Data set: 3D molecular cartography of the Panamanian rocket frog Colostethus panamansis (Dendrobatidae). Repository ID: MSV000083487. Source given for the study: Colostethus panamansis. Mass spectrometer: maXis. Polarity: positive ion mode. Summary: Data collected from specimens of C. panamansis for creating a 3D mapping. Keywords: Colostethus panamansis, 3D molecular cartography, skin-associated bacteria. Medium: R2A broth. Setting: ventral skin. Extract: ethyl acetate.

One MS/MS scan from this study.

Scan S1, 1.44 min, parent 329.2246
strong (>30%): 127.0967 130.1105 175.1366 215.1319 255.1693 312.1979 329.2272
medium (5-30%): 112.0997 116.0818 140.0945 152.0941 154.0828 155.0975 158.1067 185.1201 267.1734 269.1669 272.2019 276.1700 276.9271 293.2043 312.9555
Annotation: Precursor loses NH3 to 312.1979, 2 H2O to 293.2043. Formula: undetermined. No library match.
